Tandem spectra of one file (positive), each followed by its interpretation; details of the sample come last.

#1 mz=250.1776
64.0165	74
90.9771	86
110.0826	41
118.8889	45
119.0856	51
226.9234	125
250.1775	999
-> Composition C13H25NNaO2+; not identified further. This ion alone may not settle the call. Observed at 4.3 min.

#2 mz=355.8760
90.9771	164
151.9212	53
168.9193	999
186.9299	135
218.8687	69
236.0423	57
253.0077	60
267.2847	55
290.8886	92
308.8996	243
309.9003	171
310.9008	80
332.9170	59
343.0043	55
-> Likely inorganic or metal-containing ion. Estimated probability 0.80. Observed at 4.4 min.

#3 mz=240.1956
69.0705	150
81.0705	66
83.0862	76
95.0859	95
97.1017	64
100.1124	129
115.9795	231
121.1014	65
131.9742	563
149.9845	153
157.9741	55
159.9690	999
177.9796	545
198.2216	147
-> Ion formula probably C14H26NO2+. Much of the strong signal is not assigned to this ion. Observed at 4.2 min.

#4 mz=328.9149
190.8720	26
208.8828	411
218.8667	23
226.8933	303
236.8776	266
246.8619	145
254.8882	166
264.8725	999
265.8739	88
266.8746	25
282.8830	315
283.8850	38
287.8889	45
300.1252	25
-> Likely inorganic or metal-containing ion. Estimated probability 0.80. Observed at 4.2 min.

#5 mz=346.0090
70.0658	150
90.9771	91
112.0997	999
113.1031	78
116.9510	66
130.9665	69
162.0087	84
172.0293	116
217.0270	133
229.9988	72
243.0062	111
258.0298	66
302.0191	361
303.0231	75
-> Probably not a sample metabolite as such: iron adduct ion, FeC10H14N2O8+. This scan alone may not settle the call. Estimated probability 0.70. Observed at 4.3 min.

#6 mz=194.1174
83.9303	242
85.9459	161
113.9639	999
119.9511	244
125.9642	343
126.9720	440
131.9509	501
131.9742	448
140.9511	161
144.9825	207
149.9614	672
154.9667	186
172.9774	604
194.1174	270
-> Composition C11H16NO2+; not identified further. This scan alone may not settle the call. Much of the strong signal is not assigned to this ion. Observed at 4.3 min.

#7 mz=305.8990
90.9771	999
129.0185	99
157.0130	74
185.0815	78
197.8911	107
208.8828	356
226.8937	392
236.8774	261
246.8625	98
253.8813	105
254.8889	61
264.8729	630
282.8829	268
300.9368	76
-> Likely inorganic or metal-containing ion. This scan alone may not settle the call. Estimated probability 0.78. Observed at 4.3 min.

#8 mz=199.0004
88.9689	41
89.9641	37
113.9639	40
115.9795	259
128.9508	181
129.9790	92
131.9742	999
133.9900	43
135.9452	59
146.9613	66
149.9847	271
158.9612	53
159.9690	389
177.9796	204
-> Likely inorganic or metal-containing ion. Estimated probability 0.80. Observed at 4.3 min.

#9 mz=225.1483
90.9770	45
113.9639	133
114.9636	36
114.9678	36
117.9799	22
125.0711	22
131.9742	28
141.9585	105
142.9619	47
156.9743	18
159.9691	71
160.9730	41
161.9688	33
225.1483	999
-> Composition C13H21O3+; not identified further. This scan alone may not settle the call. Observed at 4.2 min.

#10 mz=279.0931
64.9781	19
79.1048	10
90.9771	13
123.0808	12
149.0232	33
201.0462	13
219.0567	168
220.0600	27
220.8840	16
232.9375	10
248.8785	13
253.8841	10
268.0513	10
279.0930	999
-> Composition C18H16OP+; not identified further. Observed at 4.2 min.

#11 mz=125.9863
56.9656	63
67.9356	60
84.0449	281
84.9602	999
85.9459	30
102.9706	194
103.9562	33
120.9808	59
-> Probably not a sample metabolite as such: calcium adduct ion, CaC3H4NO2+. Estimated probability 0.65. Observed at 4.2 min.

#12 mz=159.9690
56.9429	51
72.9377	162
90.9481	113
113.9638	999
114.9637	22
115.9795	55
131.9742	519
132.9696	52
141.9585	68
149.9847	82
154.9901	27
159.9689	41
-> Likely inorganic or metal-containing ion. Estimated probability 0.80. Observed at 4.3 min.

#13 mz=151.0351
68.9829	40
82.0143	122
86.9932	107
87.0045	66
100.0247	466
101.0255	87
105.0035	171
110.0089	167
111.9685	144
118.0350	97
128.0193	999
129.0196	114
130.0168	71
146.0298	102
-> Probably not a sample metabolite as such: magnesium adduct ion, MgC5H7N2O2+. Estimated probability 0.79. Observed at 4.1 min.

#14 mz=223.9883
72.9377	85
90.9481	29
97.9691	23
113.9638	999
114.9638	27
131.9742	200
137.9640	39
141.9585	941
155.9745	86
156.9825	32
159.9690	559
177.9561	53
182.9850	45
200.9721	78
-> Likely inorganic or metal-containing ion. Estimated probability 0.80. Observed at 4.1 min.

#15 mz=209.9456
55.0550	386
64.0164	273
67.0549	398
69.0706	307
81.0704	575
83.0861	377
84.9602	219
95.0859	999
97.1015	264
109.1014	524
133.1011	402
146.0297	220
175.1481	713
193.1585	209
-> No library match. No confident formula. Observed at 4.2 min.

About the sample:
Organism or sample type: Homo sapiens
MS platform: Q Exactive
Study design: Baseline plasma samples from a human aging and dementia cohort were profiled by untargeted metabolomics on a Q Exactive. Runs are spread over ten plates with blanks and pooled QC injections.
Material: blood plasma
Project: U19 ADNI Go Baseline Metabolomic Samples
Tags: plasma
MassIVE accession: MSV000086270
